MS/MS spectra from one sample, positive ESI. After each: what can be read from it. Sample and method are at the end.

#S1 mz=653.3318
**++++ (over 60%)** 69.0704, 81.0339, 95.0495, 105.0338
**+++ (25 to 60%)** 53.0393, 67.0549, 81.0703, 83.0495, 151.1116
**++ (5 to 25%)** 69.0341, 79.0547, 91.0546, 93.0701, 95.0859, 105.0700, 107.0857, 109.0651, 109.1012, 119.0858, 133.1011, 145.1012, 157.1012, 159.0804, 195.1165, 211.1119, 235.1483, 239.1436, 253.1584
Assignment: Fragments with one fitting formula: 157.1012 C12H13+, 151.1116 C10H15O+, 119.0858 C9H11+, 109.1012 C8H13+, 109.0651 C7H9O+, 107.0857 C8H11+, 105.0700 C8H9+, 95.0859 C7H11+, 95.0495 C6H7O+, 93.0701 C7H9+, 91.0546 C7H7+, 83.0495 C5H7O+, 81.0703 C6H9+, 81.0339 C5H5O+, 79.0547 C6H7+, 69.0704 C5H9+, 69.0341 C4H5O+. Elutes at 389 s.

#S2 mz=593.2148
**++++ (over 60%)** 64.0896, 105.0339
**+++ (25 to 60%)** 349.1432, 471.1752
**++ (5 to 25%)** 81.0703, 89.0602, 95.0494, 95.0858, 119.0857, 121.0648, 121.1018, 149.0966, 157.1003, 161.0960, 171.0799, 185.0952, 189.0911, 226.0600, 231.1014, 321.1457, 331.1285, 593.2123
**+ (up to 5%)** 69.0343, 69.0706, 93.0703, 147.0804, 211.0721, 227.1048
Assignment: Fragments with one fitting formula: 149.0966 C10H13O+, 121.0648 C8H9O+, 119.0857 C9H11+, 95.0858 C7H11+, 95.0494 C6H7O+, 89.0602 C4H9O2+, 81.0703 C6H9+. Elutes at 393 s.

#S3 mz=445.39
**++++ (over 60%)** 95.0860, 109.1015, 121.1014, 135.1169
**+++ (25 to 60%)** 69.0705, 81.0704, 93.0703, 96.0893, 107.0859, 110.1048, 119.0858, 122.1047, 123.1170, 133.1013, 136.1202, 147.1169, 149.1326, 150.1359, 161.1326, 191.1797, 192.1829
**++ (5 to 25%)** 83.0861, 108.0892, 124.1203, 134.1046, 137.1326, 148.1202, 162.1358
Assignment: Fragments with one fitting formula: 161.1326 C12H17+, 149.1326 C11H17+, 137.1326 C10H17+, 119.0858 C9H11+, 109.1015 C8H13+, 107.0859 C8H11+, 95.0860 C7H11+, 93.0703 C7H9+, 83.0861 C6H11+, 81.0704 C6H9+. Elutes at 394 s.

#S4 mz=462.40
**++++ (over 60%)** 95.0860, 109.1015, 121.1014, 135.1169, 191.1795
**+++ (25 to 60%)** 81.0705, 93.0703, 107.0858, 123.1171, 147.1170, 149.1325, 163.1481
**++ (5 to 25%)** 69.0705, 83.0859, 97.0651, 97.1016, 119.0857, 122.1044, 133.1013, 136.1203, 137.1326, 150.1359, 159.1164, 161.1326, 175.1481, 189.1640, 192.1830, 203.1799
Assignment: Fragments with one fitting formula: 163.1481 C12H19+, 161.1326 C12H17+, 149.1325 C11H17+, 137.1326 C10H17+, 119.0857 C9H11+, 109.1015 C8H13+, 107.0858 C8H11+, 97.1016 C7H13+, 97.0651 C6H9O+, 95.0860 C7H11+, 93.0703 C7H9+, 83.0859 C6H11+, 81.0705 C6H9+. Elutes at 394 s.

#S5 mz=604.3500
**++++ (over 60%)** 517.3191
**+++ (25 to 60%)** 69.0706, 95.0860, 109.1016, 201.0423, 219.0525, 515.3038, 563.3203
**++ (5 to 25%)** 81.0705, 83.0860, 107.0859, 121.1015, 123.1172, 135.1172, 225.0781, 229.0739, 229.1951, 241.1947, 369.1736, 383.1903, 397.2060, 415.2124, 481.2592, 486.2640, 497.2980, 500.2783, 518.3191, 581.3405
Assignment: Fragments with one fitting formula: 109.1016 C8H13+, 107.0859 C8H11+, 95.0860 C7H11+, 83.0860 C6H11+. Elutes at 395 s.

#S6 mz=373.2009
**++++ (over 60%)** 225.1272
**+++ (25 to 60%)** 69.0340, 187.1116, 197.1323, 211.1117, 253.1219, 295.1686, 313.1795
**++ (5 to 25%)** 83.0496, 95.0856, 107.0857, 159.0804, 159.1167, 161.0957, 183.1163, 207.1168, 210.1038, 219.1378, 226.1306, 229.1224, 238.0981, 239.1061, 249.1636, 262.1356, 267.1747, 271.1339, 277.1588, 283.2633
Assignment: Fragments with one fitting formula: 159.1167 C12H15+, 107.0857 C8H11+, 95.0856 C7H11+, 83.0496 C5H7O+, 69.0340 C4H5O+. Elutes at 401 s.

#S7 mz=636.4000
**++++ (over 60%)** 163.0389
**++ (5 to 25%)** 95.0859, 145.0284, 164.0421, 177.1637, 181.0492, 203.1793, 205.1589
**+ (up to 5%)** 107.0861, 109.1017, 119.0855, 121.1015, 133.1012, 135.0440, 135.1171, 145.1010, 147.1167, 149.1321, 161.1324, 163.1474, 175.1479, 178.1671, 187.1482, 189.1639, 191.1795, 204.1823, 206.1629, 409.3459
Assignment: Best ion formula, uncertain: C39H55O7+. What was isolated is the M+1 isotope of that ion. (p = 0.78). Elutes at 407 s.

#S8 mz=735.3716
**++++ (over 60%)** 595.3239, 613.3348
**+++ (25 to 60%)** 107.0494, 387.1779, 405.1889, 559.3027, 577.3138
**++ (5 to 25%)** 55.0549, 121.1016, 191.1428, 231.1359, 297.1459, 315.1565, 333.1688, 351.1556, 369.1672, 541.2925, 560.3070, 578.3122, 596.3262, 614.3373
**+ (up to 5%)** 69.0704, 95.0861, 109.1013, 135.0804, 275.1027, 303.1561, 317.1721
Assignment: Fragments with one fitting formula: 107.0494 C7H7O+. Elutes at 411 s.

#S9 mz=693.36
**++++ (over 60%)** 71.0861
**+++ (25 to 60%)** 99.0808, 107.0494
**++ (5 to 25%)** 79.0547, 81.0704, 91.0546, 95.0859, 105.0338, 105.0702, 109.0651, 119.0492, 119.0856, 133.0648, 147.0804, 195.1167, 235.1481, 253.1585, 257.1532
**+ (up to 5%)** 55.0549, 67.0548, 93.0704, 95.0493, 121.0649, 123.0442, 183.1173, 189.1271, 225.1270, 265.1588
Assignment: Fragments with one fitting formula: 119.0856 C9H11+, 109.0651 C7H9O+, 107.0494 C7H7O+, 105.0702 C8H9+, 99.0808 C6H11O+, 95.0859 C7H11+, 91.0546 C7H7+, 81.0704 C6H9+, 79.0547 C6H7+, 71.0861 C5H11+. Elutes at 412 s.

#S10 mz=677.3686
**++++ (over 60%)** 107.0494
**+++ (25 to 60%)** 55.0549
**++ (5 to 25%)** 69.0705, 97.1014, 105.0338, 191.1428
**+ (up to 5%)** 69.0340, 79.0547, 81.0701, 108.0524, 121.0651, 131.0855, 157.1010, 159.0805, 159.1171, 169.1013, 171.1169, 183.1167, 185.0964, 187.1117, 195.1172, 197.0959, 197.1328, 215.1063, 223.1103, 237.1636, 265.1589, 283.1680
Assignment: Fragments with one fitting formula: 107.0494 C7H7O+, 97.1014 C7H13+, 69.0705 C5H9+. Elutes at 413 s.

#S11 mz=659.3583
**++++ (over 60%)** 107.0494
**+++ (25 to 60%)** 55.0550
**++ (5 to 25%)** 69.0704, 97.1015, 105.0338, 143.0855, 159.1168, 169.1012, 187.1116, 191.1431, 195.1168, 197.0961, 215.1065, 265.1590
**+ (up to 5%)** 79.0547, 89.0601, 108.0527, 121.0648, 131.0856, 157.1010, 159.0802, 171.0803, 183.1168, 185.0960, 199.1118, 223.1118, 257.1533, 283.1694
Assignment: Fragments with one fitting formula: 169.1012 C13H13+, 159.1168 C12H15+, 143.0855 C11H11+, 107.0494 C7H7O+, 97.1015 C7H13+, 69.0704 C5H9+. Elutes at 413 s.

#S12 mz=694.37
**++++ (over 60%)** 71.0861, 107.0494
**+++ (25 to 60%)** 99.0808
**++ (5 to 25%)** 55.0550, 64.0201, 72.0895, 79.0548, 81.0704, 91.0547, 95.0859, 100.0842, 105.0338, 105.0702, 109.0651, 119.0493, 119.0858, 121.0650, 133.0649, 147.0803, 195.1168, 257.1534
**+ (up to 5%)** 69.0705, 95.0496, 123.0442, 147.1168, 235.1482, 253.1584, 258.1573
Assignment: Fragments with one fitting formula: 147.0803 C10H11O+, 121.0650 C8H9O+, 119.0858 C9H11+, 109.0651 C7H9O+, 107.0494 C7H7O+, 105.0702 C8H9+, 99.0808 C6H11O+, 95.0859 C7H11+, 91.0547 C7H7+, 81.0704 C6H9+, 79.0548 C6H7+, 71.0861 C5H11+. Elutes at 413 s.

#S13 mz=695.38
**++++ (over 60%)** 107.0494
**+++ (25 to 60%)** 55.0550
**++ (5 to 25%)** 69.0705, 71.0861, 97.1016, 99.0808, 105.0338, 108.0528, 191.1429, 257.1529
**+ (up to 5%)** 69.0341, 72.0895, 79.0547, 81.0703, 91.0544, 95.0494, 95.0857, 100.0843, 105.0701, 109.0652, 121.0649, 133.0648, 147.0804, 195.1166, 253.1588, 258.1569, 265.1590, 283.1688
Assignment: Fragments with one fitting formula: 107.0494 C7H7O+, 99.0808 C6H11O+, 97.1016 C7H13+, 71.0861 C5H11+, 69.0705 C5H9+. Elutes at 414 s.

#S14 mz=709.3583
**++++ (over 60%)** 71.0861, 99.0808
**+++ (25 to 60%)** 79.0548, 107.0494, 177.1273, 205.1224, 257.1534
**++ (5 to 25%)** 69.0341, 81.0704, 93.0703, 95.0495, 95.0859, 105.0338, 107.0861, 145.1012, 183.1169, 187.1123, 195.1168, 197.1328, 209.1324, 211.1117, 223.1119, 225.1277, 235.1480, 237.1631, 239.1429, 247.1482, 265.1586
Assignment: Fragments with one fitting formula: 107.0861 C8H11+, 107.0494 C7H7O+, 99.0808 C6H11O+, 95.0859 C7H11+, 95.0495 C6H7O+, 93.0703 C7H9+, 81.0704 C6H9+, 79.0548 C6H7+, 71.0861 C5H11+, 69.0341 C4H5O+. Elutes at 416 s.

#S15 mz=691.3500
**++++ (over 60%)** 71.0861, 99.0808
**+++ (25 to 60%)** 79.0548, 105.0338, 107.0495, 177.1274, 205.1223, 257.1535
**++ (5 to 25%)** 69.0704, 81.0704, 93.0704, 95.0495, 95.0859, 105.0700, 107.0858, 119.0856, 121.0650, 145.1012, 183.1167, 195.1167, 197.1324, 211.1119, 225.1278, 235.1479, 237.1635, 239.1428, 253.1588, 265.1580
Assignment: Fragments with one fitting formula: 121.0650 C8H9O+, 119.0856 C9H11+, 107.0858 C8H11+, 107.0495 C7H7O+, 105.0700 C8H9+, 99.0808 C6H11O+, 95.0859 C7H11+, 95.0495 C6H7O+, 93.0704 C7H9+, 81.0704 C6H9+, 79.0548 C6H7+, 71.0861 C5H11+, 69.0704 C5H9+. Elutes at 425 s.

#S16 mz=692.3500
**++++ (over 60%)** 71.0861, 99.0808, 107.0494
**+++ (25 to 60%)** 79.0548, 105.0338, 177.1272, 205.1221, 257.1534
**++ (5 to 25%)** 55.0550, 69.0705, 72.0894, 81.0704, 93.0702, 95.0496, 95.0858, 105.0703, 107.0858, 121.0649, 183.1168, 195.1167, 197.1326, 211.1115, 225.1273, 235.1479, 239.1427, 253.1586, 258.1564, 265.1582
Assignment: Fragments with one fitting formula: 121.0649 C8H9O+, 107.0858 C8H11+, 107.0494 C7H7O+, 105.0703 C8H9+, 99.0808 C6H11O+, 95.0858 C7H11+, 95.0496 C6H7O+, 93.0702 C7H9+, 81.0704 C6H9+, 79.0548 C6H7+, 71.0861 C5H11+, 69.0705 C5H9+. Elutes at 425 s.

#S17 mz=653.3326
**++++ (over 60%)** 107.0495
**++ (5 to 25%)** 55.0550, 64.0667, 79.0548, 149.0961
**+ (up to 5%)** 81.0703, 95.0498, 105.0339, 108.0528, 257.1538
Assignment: Fragments with one fitting formula: 149.0961 C10H13O+, 107.0495 C7H7O+, 79.0548 C6H7+. Elutes at 429 s.

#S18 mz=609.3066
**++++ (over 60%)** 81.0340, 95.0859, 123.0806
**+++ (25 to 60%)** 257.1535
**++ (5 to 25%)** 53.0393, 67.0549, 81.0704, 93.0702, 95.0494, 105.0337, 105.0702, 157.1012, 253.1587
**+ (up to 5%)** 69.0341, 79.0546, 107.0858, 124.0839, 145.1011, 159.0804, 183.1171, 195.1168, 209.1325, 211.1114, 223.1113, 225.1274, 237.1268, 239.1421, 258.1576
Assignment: Fragments with one fitting formula: 157.1012 C12H13+, 123.0806 C8H11O+, 105.0702 C8H9+, 95.0859 C7H11+, 95.0494 C6H7O+, 93.0702 C7H9+, 81.0704 C6H9+, 81.0340 C5H5O+. Elutes at 429 s.

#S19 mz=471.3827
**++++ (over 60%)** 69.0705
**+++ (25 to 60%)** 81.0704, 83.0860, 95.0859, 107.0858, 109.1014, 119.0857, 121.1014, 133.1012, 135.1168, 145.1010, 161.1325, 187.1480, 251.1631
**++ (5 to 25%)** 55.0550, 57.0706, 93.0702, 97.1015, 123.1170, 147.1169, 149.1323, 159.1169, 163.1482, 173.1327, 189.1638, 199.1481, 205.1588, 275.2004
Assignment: Fragments with one fitting formula: 173.1327 C13H17+, 163.1482 C12H19+, 161.1325 C12H17+, 159.1169 C12H15+, 149.1323 C11H17+, 119.0857 C9H11+, 109.1014 C8H13+, 107.0858 C8H11+, 97.1015 C7H13+, 95.0859 C7H11+, 93.0702 C7H9+, 83.0860 C6H11+, 81.0704 C6H9+, 69.0705 C5H9+. Elutes at 434 s.

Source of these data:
Organism or sample type: Euphorbiaceae
Instrument: Q-Exactive Plus
Preparation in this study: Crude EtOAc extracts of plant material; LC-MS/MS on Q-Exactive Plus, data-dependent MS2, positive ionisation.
Setting: New Caledonia
Method: Q-Exactive Plus, ddMS2, positive mode
Extract: ethyl acetate
Material: plant crude extract
Data set: New Caledonian Euphorbiaceae part2
